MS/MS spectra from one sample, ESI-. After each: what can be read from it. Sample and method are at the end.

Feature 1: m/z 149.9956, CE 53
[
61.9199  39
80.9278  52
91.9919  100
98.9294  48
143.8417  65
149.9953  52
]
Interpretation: Reads as inorganic or metal-containing ion. Retention 12.5 min.

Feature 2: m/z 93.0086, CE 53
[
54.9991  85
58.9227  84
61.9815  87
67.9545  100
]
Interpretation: Reads as inorganic or metal-containing ion. Retention 20.9 min.

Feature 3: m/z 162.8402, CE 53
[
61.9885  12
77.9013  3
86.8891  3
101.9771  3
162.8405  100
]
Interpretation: Reads as inorganic or metal-containing ion. Retention 23.6 min.

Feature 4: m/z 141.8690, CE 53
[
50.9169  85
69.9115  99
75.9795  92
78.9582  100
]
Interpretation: Reads as inorganic or metal-containing ion. Retention 21.1 min.

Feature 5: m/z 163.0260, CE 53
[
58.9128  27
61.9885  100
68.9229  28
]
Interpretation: Tentative composition C6H3N4O2-. The spectrum may be mixed. Retention 24.4 min.

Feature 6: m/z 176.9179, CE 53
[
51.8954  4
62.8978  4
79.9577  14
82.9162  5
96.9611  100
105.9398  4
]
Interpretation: Reads as inorganic or metal-containing ion. Retention 17.8 min.

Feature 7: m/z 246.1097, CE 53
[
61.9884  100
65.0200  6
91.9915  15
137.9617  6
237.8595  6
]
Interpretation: Tentative composition C9H16N3O5-. The spectrum may be mixed. Retention 12.7 min.

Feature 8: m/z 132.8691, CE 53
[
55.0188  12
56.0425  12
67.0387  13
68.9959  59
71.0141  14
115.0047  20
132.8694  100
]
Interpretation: No confident formula. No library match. Retention 22.7 min.

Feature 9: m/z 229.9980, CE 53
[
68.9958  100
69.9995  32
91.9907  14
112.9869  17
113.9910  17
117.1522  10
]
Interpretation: Tentative composition C4H3F6O4-. What was isolated is the M+1 isotope of that ion. Retention 21.9 min.

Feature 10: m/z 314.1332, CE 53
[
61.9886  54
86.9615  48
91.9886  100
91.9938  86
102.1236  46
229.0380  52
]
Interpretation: Tentative composition C11H21N3NaO6-. Another ion of the same compound would help confirm this. Some main peaks are unassigned, so the spectrum may be mixed. Retention 18.4 min.

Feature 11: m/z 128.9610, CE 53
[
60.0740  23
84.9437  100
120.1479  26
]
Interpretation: Reads as inorganic or metal-containing ion. This scan alone may not settle the call. The spectrum may be mixed. Retention 21.8 min.

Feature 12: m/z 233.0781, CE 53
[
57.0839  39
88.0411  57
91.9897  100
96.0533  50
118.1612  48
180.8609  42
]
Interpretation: Tentatively Ethylenediaminetriacetic acid, O=C(O)CNCCN(CC(=O)O)CC(=O)O (C8H14N2O6, [M-H]-). Retention 12.6 min.

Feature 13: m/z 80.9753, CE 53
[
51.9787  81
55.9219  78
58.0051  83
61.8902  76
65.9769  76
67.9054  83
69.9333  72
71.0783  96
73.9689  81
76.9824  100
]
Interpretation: Reads as inorganic or metal-containing ion. Retention 17.0 min.

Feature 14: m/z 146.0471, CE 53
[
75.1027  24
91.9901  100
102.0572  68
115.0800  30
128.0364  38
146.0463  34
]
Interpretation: Mass differences fit H2O to 128.0364, CO2 to 102.0572. No confident formula. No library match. Retention 12.3 min.

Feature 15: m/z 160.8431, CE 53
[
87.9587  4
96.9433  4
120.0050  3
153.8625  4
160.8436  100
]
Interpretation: Reads as inorganic or metal-containing ion. Retention 23.9 min.

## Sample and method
Organism or sample type: Mus musculus
Mass spectrometer: Thermo Q Exactive Orbitrap
Study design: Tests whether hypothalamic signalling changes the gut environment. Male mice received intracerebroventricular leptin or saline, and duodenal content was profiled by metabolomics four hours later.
Material: duodenum intestinal content
Treatment: intracerebroventricular leptin
Dose: 3 µg per mouse
Time: 4 h after injection
Sample: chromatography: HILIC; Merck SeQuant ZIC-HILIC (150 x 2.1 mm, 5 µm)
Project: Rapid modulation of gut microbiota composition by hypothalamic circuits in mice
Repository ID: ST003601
